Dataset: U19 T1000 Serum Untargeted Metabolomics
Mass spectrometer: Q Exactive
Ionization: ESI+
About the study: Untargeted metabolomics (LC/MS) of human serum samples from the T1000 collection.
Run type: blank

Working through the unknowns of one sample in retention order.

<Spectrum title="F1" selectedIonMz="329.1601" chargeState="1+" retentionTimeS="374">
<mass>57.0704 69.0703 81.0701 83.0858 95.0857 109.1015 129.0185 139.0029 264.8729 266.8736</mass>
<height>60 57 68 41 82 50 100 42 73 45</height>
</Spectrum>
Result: Best ion formula, uncertain: C16H25O7+.
Fragment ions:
  57.0704 C4H9+
  69.0703 C5H9+
  81.0701 C6H9+
  83.0858 C6H11+
  95.0857 C7H11+
  109.1015 C8H13+
  129.0185 C5H5O4+

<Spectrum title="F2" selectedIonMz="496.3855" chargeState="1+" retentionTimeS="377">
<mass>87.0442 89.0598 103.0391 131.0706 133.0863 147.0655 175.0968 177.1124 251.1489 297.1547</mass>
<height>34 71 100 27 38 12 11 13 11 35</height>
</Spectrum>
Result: [M+NH4]+ of C25H50O8; a weak lead is CCCCCCCCCCCCCOCCOCCOCCOCCOCCOCC(=O)O or something close to it. Likely class: Carboxylic acids and derivatives.
Chance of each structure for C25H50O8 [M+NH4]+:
  CCCCCCCCCCCCCOCCOCCOCCOCCOCCOCC(=O)O (57%)
  something else (43%)
Fragment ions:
  87.0442 C4H7O2+
  89.0598 C4H9O2+
  103.0391 C4H7O3+
  131.0706 C6H11O3+
  133.0863 C6H13O3+
  147.0655 C6H11O4+
  175.0968 C8H15O4+
  177.1124 C8H17O4+
  251.1489 C11H23O6+
  297.1547 C12H25O8+

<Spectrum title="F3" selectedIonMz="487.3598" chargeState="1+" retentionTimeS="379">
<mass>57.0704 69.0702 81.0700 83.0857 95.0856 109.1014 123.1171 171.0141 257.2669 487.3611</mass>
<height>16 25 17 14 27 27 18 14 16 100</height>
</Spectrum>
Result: By mass alone: 109.1014 C8H13+, 95.0856 C7H11+, 83.0857 C6H11+, 81.0700 C6H9+, 69.0702 C5H9+, 57.0704 C4H9+. No formula scored well. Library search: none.

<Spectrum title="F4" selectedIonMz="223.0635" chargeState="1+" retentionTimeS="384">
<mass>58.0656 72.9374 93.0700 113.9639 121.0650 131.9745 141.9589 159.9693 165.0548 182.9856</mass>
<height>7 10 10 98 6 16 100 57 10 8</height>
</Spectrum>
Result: Reads as inorganic or metal-containing ion.

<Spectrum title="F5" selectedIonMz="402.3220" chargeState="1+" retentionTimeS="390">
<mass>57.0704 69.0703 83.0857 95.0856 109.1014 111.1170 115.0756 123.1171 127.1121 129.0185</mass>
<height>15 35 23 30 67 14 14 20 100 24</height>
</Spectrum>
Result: Candidate ion formulas, none certain: C22H44NO5+ 0.77. Assuming C22H44NO5+: fragments: 129.0185 C5H5O4+, 127.1121 C8H15O+, 115.0756 C6H11O2+, 111.1170 C8H15+, 109.1014 C8H13+, 95.0856 C7H11+, 83.0857 C6H11+, 69.0703 C5H9+, 57.0704 C4H9+. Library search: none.

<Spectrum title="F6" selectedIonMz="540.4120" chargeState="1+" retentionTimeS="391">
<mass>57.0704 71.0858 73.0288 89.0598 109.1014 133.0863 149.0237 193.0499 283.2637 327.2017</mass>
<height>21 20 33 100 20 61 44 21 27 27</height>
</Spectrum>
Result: Best ion formula, uncertain: C27H58NO9+.
Chance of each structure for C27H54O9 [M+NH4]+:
  CCCCCCCCCCCCCOCCOCCOCCOCCOCCOCCOCC(=O)O (38%)
  something else (62%)
Fragment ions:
  57.0704 C4H9+
  71.0858 C5H11+
  73.0288 C3H5O2+
  89.0598 C4H9O2+
  109.1014 C8H13+
  133.0863 C6H13O3+
  149.0237 C8H5O3+
  193.0499 C10H9O4+
  283.2637 C18H35O2+
  327.2017 C14H31O8+

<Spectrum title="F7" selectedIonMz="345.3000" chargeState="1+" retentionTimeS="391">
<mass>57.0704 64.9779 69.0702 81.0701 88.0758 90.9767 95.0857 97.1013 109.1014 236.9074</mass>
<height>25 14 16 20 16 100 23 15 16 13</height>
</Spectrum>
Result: C20H41O4+; most likely C20H40O4 as [M+H]+. No structure assigned. Much of the strong signal is not assigned to this ion.

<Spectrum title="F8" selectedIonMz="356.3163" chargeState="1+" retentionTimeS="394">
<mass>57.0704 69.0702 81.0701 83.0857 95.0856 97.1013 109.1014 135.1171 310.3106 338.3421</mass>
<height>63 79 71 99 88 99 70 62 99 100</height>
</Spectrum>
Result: C21H42NO3+; most likely C21H41NO3 as [M+H]+. No structure assigned.
Fragment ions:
  57.0704 C4H9+
  69.0702 C5H9+
  81.0701 C6H9+
  83.0857 C6H11+
  95.0856 C7H11+
  97.1013 C7H13+
  109.1014 C8H13+
  135.1171 C10H15+
  310.3106 C20H40NO+

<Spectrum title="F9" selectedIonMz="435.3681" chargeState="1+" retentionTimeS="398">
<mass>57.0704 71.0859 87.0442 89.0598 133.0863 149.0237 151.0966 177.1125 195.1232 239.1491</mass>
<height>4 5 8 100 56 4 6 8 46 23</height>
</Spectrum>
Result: [M+H]+ of C24H50O6; a weak lead is CCCCCCCCCCCCCCOCCOCCOCCOCCOCCO or something close to it. Likely class: Organooxygen compounds.
Chance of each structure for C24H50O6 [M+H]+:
  CCCCCCCCCCCCCCOCCOCCOCCOCCOCCO (51%)
  something else (49%)
Fragment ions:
  57.0704 C4H9+
  71.0859 C5H11+
  87.0442 C4H7O2+
  151.0966 C6H15O4+
  195.1232 C8H19O5+
  239.1491 C10H23O6+

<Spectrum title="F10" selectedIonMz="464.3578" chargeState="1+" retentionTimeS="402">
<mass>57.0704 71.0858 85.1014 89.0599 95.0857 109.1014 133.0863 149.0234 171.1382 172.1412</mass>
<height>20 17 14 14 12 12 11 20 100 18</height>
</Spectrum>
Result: Tentatively Tetraethylene glycol di(2-ethylhexanoate), CCCCC(CC)C(=O)OCCOCCOCCOCCOC(=O)C(CC)CCCC (C24H46O7, [M+NH4]+). Likely class: Fatty Acyls.
Chance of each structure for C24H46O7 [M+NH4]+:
  Tetraethylene glycol di(2-ethylhexanoate), CCCCC(CC)C(=O)OCCOCCOCCOCCOC(=O)C(CC)CCCC (52%)
  something else (48%)
Fragment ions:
  57.0704 C4H9+
  71.0858 C5H11+
  85.1014 C6H13+
  95.0857 C7H11+
  109.1014 C8H13+
  149.0234 C8H5O3+
  171.1382 C10H19O2+

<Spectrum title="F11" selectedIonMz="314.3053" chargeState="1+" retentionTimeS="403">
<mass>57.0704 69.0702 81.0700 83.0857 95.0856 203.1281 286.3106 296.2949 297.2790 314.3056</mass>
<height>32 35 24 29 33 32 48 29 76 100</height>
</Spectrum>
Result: [M+H]+ of C19H39NO2; probably Heptadecanoyl Ethanolamide, CCCCCCCCCCCCCCCCC(=O)NCCO or a near isomer.
Fragment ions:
  57.0704 C4H9+
  69.0702 C5H9+
  81.0700 C6H9+
  83.0857 C6H11+
  95.0856 C7H11+
  286.3106 C18H40NO+
  296.2949 C19H38NO+
  297.2790 C19H37O2+
  314.3056 precursor

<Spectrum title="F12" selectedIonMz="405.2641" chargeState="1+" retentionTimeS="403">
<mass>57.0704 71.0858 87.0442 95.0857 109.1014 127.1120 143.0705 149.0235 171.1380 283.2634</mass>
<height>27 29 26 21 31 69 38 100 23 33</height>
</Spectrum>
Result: Best ion formula, uncertain: C24H37O5+.
Fragment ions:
  57.0704 C4H9+
  71.0858 C5H11+
  87.0442 C4H7O2+
  95.0857 C7H11+
  109.1014 C8H13+
  127.1120 C8H15O+
  143.0705 C7H11O3+
  149.0235 C8H5O3+
  171.1380 C10H19O2+

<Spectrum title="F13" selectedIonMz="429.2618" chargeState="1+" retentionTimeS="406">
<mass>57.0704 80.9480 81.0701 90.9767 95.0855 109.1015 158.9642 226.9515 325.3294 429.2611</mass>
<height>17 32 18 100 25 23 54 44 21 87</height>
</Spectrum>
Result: Best ion formula, uncertain: C24H38NaO5+. This scan alone may not settle the call. Much of the strong signal is not assigned to this ion.

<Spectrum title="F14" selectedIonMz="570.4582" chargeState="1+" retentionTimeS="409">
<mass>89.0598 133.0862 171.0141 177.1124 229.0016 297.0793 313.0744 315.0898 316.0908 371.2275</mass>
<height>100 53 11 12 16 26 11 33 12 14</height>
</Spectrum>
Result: C29H64NO9+; most likely C29H60O9 as [M+NH4]+. No structure assigned. Likely class: Organooxygen compounds. This scan alone may not settle the call.
Chance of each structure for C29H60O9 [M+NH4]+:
  CCCCCCCCCCCC(C)OCCOCCOCCOCCOCCOCCOCCOCCO (21%)
  CCCCCCCCCCCCCOCCOCCOCCOCCOCCOCCOCCOCCO (11%)
  CCCCCCCCCCC(CC)OCCOCCOCCOCCOCCOCCOCCOCCO (in silico) (3%)
  CCCCCCC(CCCCCC)OCCOCCOCCOCCOCCOCCOCCOCCO (in silico) (3%)
  something else (62%)
Fragment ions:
  89.0598 C4H9O2+
  133.0862 C6H13O3+
  171.0141 C3H7O8+
  177.1124 C8H17O4+
  371.2275 C16H35O9+

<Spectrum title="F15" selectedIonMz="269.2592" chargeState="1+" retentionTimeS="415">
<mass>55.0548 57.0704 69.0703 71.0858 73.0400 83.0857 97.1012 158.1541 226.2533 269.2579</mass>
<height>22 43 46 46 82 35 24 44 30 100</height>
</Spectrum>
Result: Best ion formula, uncertain: C16H33N2O+.
Fragment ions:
  55.0548 C4H7+
  57.0704 C4H9+
  69.0703 C5H9+
  71.0858 C5H11+
  73.0400 C2H5N2O+
  83.0857 C6H11+
  97.1012 C7H13+
  158.1541 C9H20NO+
  226.2533 C15H32N+
  269.2579 precursor
